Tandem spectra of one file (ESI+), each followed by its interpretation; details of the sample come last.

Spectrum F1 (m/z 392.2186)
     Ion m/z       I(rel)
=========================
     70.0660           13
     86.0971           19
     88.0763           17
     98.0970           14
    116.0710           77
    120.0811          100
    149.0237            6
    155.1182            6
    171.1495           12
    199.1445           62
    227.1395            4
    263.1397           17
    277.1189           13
Ion formula probably C20H30N3O5+. Estimated probability 0.62. RT = 575 s.
Fragment ions: 277.1189 C14H17N2O4+ | 263.1397 C14H19N2O3+ | 227.1395 C11H19N2O3+ | 199.1445 C10H19N2O2+ | 171.1495 C9H19N2O+ | 155.1182 C8H15N2O+ | 149.0237 C8H5O3+ | 120.0811 C8H10N+ | 116.0710 C5H10NO2+ | 98.0970 C6H12N+ | 88.0763 C4H10NO+ | 86.0971 C5H12N+ | 70.0660 C4H8N+

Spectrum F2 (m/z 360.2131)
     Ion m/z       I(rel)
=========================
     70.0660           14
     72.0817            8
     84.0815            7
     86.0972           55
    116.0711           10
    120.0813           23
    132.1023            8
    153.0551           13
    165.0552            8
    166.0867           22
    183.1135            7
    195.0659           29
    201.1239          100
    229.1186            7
Tentatively Asp-Leu-Ile, CCC(C)C(NC(=O)C(CC(C)C)NC(=O)C(N)CC(=O)O)C(=O)O or a related isomer (C16H29N3O6, [M+H]+). Likely class: Polypeptides. Estimated probability 0.51. RT = 574 s.
Fragment ions: 229.1186 C10H17N2O4+ | 201.1239 C9H17N2O3+ | 195.0659 C10H11O4+ | 183.1135 C9H15N2O2+ | 166.0867 C9H12NO2+ | 165.0552 C9H9O3+ | 153.0551 C8H9O3+ | 132.1023 C6H14NO2+ | 120.0813 C8H10N+ | 116.0711 C5H10NO2+ | 86.0972 C5H12N+ | 84.0815 C5H10N+ | 72.0817 C4H10N+ | 70.0660 C4H8N+
Candidates for C16H29N3O6 [M+H]+, with the chance of each: Asp-Ile-Ile, CCC(C)C(NC(=O)C(NC(=O)C(N)CC(=O)O)C(C)CC)C(=O)O 0.11 | Asp-Leu-Ile, CCC(C)C(NC(=O)C(CC(C)C)NC(=O)C(N)CC(=O)O)C(=O)O 0.08 | Asp-Leu-Leu, CC(C)CC(NC(=O)C(CC(C)C)NC(=O)C(N)CC(=O)O)C(=O)O 0.07 | Asp-Ile-Leu, CCC(C)C(NC(=O)C(N)CC(=O)O)C(=O)NC(CC(C)C)C(=O)O 0.07 | other 0.67

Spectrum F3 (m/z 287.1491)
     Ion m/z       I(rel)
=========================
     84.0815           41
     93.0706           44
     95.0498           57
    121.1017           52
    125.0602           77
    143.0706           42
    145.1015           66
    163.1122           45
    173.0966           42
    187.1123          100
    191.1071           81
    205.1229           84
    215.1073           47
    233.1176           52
Losses from the precursor: 3 H2O to 233.1176. Fragments with one fitting formula: 121.1017 C9H13+, 95.0498 C6H7O+, 93.0706 C7H9+, 84.0815 C5H10N+. RT = 573 s

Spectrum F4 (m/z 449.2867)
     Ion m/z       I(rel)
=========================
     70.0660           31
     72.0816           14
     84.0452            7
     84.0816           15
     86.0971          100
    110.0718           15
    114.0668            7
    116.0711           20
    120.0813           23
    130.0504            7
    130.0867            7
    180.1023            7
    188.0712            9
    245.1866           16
Fragments with one fitting formula: 130.0504 C5H8NO3+, 120.0813 C8H10N+, 116.0711 C5H10NO2+, 114.0668 C4H8N3O+, 110.0718 C5H8N3+, 86.0971 C5H12N+, 84.0816 C5H10N+, 84.0452 C4H6NO+, 72.0816 C4H10N+, 70.0660 C4H8N+. RT = 571 s

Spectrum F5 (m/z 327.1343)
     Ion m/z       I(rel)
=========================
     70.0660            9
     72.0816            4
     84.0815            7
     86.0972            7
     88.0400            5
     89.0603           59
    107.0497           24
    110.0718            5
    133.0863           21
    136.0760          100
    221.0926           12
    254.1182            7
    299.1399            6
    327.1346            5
Tentatively O=C1NC(Cc2ccc(O)cc2)C(=O)NC1Cc1ccc(O)cc1 or a related isomer (C18H18N2O4, [M+H]+). Likely class: Carboxylic acids and derivatives. Estimated probability 0.53. RT = 566 s.
Fragment ions: 327.1346 precursor | 299.1399 C17H19N2O3+ (loss of CO) | 254.1182 C16H16NO2+ (loss of C2H3NO2) | 221.0926 C11H13N2O3+ | 136.0760 C8H10NO+ | 107.0497 C7H7O+ | 88.0400 C3H6NO2+ | 86.0972 C5H12N+ | 84.0815 C5H10N+ | 72.0816 C4H10N+ | 70.0660 C4H8N+
Candidates for C18H18N2O4 [M+H]+, with the chance of each: O=C1NC(Cc2ccc(O)cc2)C(=O)NC1Cc1ccc(O)cc1 0.42 | other 0.58

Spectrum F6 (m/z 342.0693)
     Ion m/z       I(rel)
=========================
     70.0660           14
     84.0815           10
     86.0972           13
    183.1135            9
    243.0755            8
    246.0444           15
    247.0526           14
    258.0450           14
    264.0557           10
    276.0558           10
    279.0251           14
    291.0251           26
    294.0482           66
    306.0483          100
Losses from the precursor: 2 H2O to 306.0483. Fragments with one fitting formula: 86.0972 C5H12N+, 84.0815 C5H10N+, 70.0660 C4H8N+. RT = 572 s

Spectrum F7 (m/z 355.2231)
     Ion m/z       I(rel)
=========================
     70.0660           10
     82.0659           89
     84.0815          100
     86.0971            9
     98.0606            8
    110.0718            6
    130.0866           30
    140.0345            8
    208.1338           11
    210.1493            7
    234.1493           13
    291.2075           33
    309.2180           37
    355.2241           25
Composition C18H31N2O5+; not identified further. This scan alone may not settle the call. Estimated probability 0.96. RT = 575 s.
Fragment ions: 355.2241 precursor | 309.2180 C17H29N2O3+ (loss of CH2O2) | 291.2075 C17H27N2O2+ (loss of CH2O2 + H2O) | 234.1493 C14H20NO2+ | 210.1493 C12H20NO2+ | 208.1338 C12H18NO2+ | 140.0345 C6H6NO3+ | 130.0866 C6H12NO2+ | 98.0606 C5H8NO+ | 86.0971 C5H12N+ | 84.0815 C5H10N+ | 82.0659 C5H8N+ | 70.0660 C4H8N+

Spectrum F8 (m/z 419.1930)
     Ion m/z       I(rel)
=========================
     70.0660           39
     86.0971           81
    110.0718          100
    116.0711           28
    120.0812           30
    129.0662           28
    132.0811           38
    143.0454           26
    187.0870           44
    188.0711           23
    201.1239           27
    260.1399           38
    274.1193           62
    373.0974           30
Tentatively CC(C)C(N)C(=O)NC(Cc1c[nH]c2ccccc12)C(=O)NC(CC(=O)O)C(=O)O or a related isomer (C20H26N4O6, [M+H]+). Estimated probability 0.52. RT = 568 s.
Fragment ions: 274.1193 C14H16N3O3+ | 260.1399 C14H18N3O2+ | 201.1239 C9H17N2O3+ | 188.0711 C11H10NO2+ | 187.0870 C11H11N2O+ | 143.0454 C5H7N2O3+ | 132.0811 C9H10N+ | 129.0662 C5H9N2O2+ | 120.0812 C8H10N+ | 116.0711 C5H10NO2+ | 110.0718 C5H8N3+ | 86.0971 C5H12N+ | 70.0660 C4H8N+

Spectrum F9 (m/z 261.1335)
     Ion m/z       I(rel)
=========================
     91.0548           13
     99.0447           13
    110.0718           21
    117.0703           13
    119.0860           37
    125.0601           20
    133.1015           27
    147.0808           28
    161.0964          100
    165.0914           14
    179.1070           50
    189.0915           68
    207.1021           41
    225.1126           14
Losses from the precursor: 2 H2O to 225.1126, 3 H2O to 207.1021. Fragments with one fitting formula: 110.0718 C5H8N3+, 99.0447 C5H7O2+. RT = 569 s

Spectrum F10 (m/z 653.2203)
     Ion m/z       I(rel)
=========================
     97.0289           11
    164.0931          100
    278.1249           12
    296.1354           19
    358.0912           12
Tentatively CN(C)c1ncnc2c1ncn2C1OC(COP(=O)(O)OCC2OC(n3cnc4c(N(C)C)ncnc43)C(O)C2O)C(O)C1O or a related isomer (C24H33N10O10P, [M+H]+). Likely class: Purine nucleotides. Estimated probability 0.51. RT = 576 s.
Fragment ions: 97.0289 C5H5O2+
Candidates for C24H33N10O10P [M+H]+, with the chance of each: CN(C)c1ncnc2c1ncn2C1OC(COP(=O)(O)OCC2OC(n3cnc4c(N(C)C)ncnc43)C(O)C2O)C(O)C1O 0.35 | CN(C)c1ncnc2c1ncn2C1OC(COP(=O)(O)OC2C(CO)OC(n3cnc4c(N(C)C)ncnc43)C2O)C(O)C1O (in silico) 0.05 | CN(C)c1ncnc2c1ncn2C1OC(COP(=O)(O)OC2C(O)C(CO)OC2n2cnc3c(N(C)C)ncnc32)C(O)C1O (in silico) 0.05 | other 0.55

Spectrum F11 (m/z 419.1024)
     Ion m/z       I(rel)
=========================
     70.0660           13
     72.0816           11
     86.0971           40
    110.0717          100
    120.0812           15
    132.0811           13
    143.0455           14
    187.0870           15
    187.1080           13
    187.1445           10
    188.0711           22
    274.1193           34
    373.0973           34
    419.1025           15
Candidate ion formulas, none certain: C18H19N4O6S+ 0.55. Top candidate: [M+H]+ of C18H18N4O6S. Assuming C18H19N4O6S+: main product ions: 373.0973 C17H17N4O4S+, 274.1193 C14H16N3O3+, 188.0711 C11H10NO2+, 187.0870 C11H11N2O+, 143.0455 C5H7N2O3+, 132.0811 C9H10N+, 120.0812 C8H10N+, 110.0717 C5H8N3+, 86.0971 C5H12N+, 72.0816 C4H10N+, 70.0660 C4H8N+. Losses from the precursor: CH2O2 to 373.0973. RT = 566 s

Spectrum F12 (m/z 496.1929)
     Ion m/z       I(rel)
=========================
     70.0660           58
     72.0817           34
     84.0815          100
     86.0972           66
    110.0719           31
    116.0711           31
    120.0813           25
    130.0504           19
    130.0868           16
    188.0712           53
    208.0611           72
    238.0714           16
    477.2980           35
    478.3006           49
Ion formula probably C18H36NNaO11P+. Another ion of the same compound would help confirm this. Estimated probability 0.73. RT = 572 s.
Fragment ions: 238.0714 C11H12NO5+ | 208.0611 C10H10NO4+ | 188.0712 C11H10NO2+ | 130.0868 C6H12NO2+ | 130.0504 C5H8NO3+ | 120.0813 C8H10N+ | 116.0711 C5H10NO2+ | 86.0972 C5H12N+ | 84.0815 C5H10N+ | 72.0817 C4H10N+ | 70.0660 C4H8N+

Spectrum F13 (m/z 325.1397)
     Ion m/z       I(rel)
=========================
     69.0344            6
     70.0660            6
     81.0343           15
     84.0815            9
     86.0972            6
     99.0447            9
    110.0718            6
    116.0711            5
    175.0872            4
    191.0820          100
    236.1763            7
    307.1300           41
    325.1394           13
Likely Quinoxalinedione + 2Methyl +, Cc1cc2[nH]c(=O)c(=O)n(CC(O)C(O)C(O)CO)c2cc1C (C15H20N2O6, [M+H]+). Likely class: Diazanaphthalenes. Estimated probability 0.81. RT = 576 s.
Fragment ions: 325.1394 precursor | 307.1300 C15H19N2O5+ (loss of H2O) | 191.0820 C10H11N2O2+ (piece *n1c(=O)c(=O)[nH]c2cc(C)c(C)cc21) | 175.0872 C10H11N2O+ | 116.0711 C5H10NO2+ | 99.0447 C5H7O2+ | 86.0972 C5H12N+ | 84.0815 C5H10N+ | 81.0343 C5H5O+ | 70.0660 C4H8N+ | 69.0344 C4H5O+
Candidates for C15H20N2O6 [M+H]+, with the chance of each: Quinoxalinedione + 2Methyl +, Cc1cc2[nH]c(=O)c(=O)n(CC(O)C(O)C(O)CO)c2cc1C 0.81 | other 0.19

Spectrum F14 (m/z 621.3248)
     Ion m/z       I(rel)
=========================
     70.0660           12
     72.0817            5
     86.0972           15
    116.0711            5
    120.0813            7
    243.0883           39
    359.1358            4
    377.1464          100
Fragments with one fitting formula: 120.0813 C8H10N+, 86.0972 C5H12N+, 70.0660 C4H8N+. RT = 571 s

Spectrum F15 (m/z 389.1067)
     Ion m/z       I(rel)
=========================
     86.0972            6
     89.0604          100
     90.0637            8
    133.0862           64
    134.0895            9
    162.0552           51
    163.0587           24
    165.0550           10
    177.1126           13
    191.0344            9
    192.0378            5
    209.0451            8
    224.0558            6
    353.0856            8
Ion formula probably C19H18NO8+. The selected precursor is its M+1 isotope peak. Estimated probability 0.60. RT = 566 s

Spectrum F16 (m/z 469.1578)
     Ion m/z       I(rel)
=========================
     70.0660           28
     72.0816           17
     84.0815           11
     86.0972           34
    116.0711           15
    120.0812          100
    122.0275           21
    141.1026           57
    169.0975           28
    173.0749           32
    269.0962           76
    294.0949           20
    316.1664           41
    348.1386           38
C20H29N4O5S2+; most likely C20H28N4O5S2 as [M+H]+. No structure assigned. Estimated probability 0.83. RT = 574 s.
Fragment ions: 348.1386 C17H22N3O3S+ | 316.1664 C17H22N3O3+ | 269.0962 C12H17N2O3S+ | 173.0749 C7H13N2OS+ | 169.0975 C8H13N2O2+ | 141.1026 C7H13N2O+ | 122.0275 C3H8NO2S+ | 120.0812 C8H10N+ | 116.0711 C5H10NO2+ | 86.0972 C5H12N+ | 84.0815 C5H10N+ | 72.0816 C4H10N+ | 70.0660 C4H8N+
Candidates for C20H28N4O5S2 [M+H]+, with the chance of each: CC(C)C1NC(=O)C(N)CSSCC(C(=O)O)NC(=O)C(Cc2ccccc2)NC1=O (in silico) 0.13 | other 0.87

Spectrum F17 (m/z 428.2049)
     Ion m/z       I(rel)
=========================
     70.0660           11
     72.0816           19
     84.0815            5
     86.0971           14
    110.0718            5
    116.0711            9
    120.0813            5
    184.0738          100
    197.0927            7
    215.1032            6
C17H35NO9P+; most likely C17H34NO9P as [M+H]+. No structure assigned. Estimated probability 0.80. RT = 574 s.
Fragment ions: 184.0738 C5H15NO4P+ | 120.0813 C8H10N+ | 116.0711 C5H10NO2+ | 86.0971 C5H12N+ | 84.0815 C5H10N+ | 72.0816 C4H10N+ | 70.0660 C4H8N+

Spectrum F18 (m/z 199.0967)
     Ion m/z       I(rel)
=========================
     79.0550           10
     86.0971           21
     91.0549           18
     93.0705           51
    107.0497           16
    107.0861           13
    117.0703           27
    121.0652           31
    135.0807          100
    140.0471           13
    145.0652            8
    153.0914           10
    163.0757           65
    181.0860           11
Losses from the precursor: H2O to 181.0860, 2 H2O to 163.0757, CH2O2 to 153.0914, CH2O2 + H2O to 135.0807. Fragments with one fitting formula: 107.0861 C8H11+, 107.0497 C7H7O+, 93.0705 C7H9+, 91.0549 C7H7+, 79.0550 C6H7+. RT = 570 s

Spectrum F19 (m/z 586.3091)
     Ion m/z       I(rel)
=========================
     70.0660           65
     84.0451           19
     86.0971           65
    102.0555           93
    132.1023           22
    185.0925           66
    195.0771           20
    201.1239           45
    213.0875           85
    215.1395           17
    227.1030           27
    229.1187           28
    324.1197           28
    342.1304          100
Tentatively CCC(C)C(NC(=O)C(CC(=O)O)NC(=O)C(NC(=O)C1CCCN1C(=O)C(N)CCC(=O)O)C(C)CC)C(=O)O or a related isomer (C26H43N5O10, [M+H]+). Likely class: Polypeptides. Estimated probability 0.52. RT = 576 s.
Fragment ions: 342.1304 C14H20N3O7+ | 324.1197 C14H18N3O6+ | 229.1187 C10H17N2O4+ | 227.1030 C10H15N2O4+ | 215.1395 C10H19N2O3+ | 213.0875 C9H13N2O4+ | 201.1239 C9H17N2O3+ | 195.0771 C9H11N2O3+ | 185.0925 C8H13N2O3+ | 132.1023 C6H14NO2+ | 102.0555 C4H8NO2+ | 86.0971 C5H12N+ | 84.0451 C4H6NO+ | 70.0660 C4H8N+

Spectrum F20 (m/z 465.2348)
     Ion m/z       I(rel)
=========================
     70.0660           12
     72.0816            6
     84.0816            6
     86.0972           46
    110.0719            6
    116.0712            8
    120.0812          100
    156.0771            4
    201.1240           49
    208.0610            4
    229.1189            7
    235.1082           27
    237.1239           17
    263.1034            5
C22H33N4O7+; most likely C22H32N4O7 as [M+H]+. No structure assigned. This scan alone may not settle the call. Estimated probability 0.83. RT = 571 s.
Fragment ions: 263.1034 C13H15N2O4+ | 237.1239 C12H17N2O3+ | 235.1082 C12H15N2O3+ | 229.1189 C10H17N2O4+ | 208.0610 C10H10NO4+ | 201.1240 C9H17N2O3+ | 156.0771 C6H10N3O2+ | 120.0812 C8H10N+ | 116.0712 C5H10NO2+ | 110.0719 C5H8N3+ | 86.0972 C5H12N+ | 84.0816 C5H10N+ | 72.0816 C4H10N+ | 70.0660 C4H8N+

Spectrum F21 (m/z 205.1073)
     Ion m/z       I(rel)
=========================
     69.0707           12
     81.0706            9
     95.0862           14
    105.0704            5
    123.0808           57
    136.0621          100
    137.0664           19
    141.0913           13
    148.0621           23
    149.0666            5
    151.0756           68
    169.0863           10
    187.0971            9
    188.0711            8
C9H17O5+; most likely C9H16O5 as [M+H]+. No structure assigned. Estimated probability 0.98. RT = 568 s.
Fragment ions: 187.0971 C9H15O4+ (loss of H2O) | 169.0863 C9H13O3+ (loss of 2 H2O) | 151.0756 C9H11O2+ (loss of 3 H2O) | 141.0913 C8H13O2+ (loss of CH2O2 + H2O) | 123.0808 C8H11O+ (loss of CH6O4) | 105.0704 C8H9+ | 95.0862 C7H11+ | 81.0706 C6H9+ | 69.0707 C5H9+

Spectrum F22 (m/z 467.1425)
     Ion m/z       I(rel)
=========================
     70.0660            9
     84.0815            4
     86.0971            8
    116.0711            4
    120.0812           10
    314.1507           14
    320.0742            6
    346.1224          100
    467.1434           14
Ion formula probably C20H27N4O5S2+. Estimated probability 0.60. RT = 567 s.
Fragment ions: 467.1434 precursor | 346.1224 C17H20N3O3S+ | 314.1507 C17H20N3O3+ | 120.0812 C8H10N+ | 116.0711 C5H10NO2+ | 86.0971 C5H12N+ | 84.0815 C5H10N+ | 70.0660 C4H8N+

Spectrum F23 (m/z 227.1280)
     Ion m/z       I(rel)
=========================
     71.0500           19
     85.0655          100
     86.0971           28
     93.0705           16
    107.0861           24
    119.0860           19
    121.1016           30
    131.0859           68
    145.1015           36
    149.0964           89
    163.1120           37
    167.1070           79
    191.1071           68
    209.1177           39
Losses from the precursor: H2O to 209.1177, 2 H2O to 191.1071, C2H4O2 to 167.1070, CH2O2 + H2O to 163.1120. Fragments with one fitting formula: 121.1016 C9H13+, 119.0860 C9H11+, 107.0861 C8H11+, 93.0705 C7H9+, 86.0971 C5H12N+, 85.0655 C5H9O+, 71.0500 C4H7O+. RT = 570 s

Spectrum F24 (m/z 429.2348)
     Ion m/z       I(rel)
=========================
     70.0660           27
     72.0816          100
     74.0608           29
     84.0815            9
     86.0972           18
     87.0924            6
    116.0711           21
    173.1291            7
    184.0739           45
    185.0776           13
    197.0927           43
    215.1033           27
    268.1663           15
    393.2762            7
Fragments with one fitting formula: 116.0711 C5H10NO2+, 87.0924 C4H11N2+, 86.0972 C5H12N+, 84.0815 C5H10N+, 74.0608 C3H8NO+, 72.0816 C4H10N+, 70.0660 C4H8N+. RT = 572 s

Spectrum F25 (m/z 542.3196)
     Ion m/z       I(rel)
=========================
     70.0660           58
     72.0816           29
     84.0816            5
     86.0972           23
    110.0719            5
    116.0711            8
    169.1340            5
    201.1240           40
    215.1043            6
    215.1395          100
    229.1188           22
Tentatively CC(C)CC(N)C(=O)NC(CC(=O)O)C(=O)NC(C(=O)N1CCCC1C(=O)NC(C(=O)O)C(C)C)C(C)C or a related isomer (C25H43N5O8, [M+H]+). Estimated probability 0.52. RT = 569 s.
Fragment ions: 229.1188 C10H17N2O4+ | 215.1395 C10H19N2O3+ | 215.1043 C9H15N2O4+ | 201.1240 C9H17N2O3+ | 169.1340 C9H17N2O+ | 116.0711 C5H10NO2+ | 110.0719 C5H8N3+ | 86.0972 C5H12N+ | 84.0816 C5H10N+ | 72.0816 C4H10N+ | 70.0660 C4H8N+
Candidates for C25H43N5O8 [M+H]+, with the chance of each: CC(C)CC(N)C(=O)NC(CC(=O)O)C(=O)NC(C(=O)N1CCCC1C(=O)NC(C(=O)O)C(C)C)C(C)C 0.11 | CC(C)CC(NC(=O)C(N)CC(=O)O)C(=O)NC(C(=O)N1CCCC1C(=O)NC(C(=O)O)C(C)C)C(C)C (in silico) 0.05 | CCC(C)C(NC(=O)C(N)CC(=O)O)C(=O)NC(C(=O)N1CCCC1C(=O)NC(C(=O)O)C(C)C)C(C)C (in silico) 0.03 | other 0.81

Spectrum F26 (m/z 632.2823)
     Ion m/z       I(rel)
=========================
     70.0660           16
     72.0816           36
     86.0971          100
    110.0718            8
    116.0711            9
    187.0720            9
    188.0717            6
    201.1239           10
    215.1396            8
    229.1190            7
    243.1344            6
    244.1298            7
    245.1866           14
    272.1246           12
Fragments with one fitting formula: 116.0711 C5H10NO2+, 110.0718 C5H8N3+, 86.0971 C5H12N+, 72.0816 C4H10N+, 70.0660 C4H8N+. RT = 567 s

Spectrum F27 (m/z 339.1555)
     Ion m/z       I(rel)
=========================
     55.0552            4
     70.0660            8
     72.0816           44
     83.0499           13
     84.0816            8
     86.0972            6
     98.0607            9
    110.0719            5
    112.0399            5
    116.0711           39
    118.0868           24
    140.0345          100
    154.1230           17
C16H23N2O6+; most likely C16H22N2O6 as [M+H]+. No structure assigned. Likely class: Carboxylic acids and derivatives. Estimated probability 0.85. RT = 566 s.
Fragment ions: 154.1230 C9H16NO+ | 140.0345 C6H6NO3+ | 118.0868 C5H12NO2+ | 116.0711 C5H10NO2+ | 112.0399 C5H6NO2+ | 98.0607 C5H8NO+ | 86.0972 C5H12N+ | 84.0816 C5H10N+ | 83.0499 C5H7O+ | 72.0816 C4H10N+ | 70.0660 C4H8N+ | 55.0552 C4H7+

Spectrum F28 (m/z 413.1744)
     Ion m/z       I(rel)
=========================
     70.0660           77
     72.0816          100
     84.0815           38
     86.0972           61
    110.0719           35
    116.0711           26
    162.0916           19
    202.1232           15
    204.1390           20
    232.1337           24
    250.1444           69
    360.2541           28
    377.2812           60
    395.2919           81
Fragments with one fitting formula: 116.0711 C5H10NO2+, 110.0719 C5H8N3+, 86.0972 C5H12N+, 84.0815 C5H10N+, 72.0816 C4H10N+, 70.0660 C4H8N+. RT = 568 s

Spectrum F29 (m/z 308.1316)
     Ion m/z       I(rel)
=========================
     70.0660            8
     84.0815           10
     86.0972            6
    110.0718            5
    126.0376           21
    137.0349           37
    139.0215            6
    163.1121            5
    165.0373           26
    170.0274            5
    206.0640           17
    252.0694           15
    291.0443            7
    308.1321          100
Losses from the precursor: C4H8 to 252.0694. Fragments with one fitting formula: 110.0718 C5H8N3+, 86.0972 C5H12N+, 84.0815 C5H10N+, 70.0660 C4H8N+. RT = 566 s

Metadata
Organism: Mus musculus
Acquired on: Q-Exactive
Study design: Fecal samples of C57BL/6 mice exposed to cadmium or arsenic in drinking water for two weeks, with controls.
Sample metadata: strain: C57BL/6; material: feces; medium: drinking water; method: nanoLC Q-Exactive positive DDA; time: 2 weeks exposure
Data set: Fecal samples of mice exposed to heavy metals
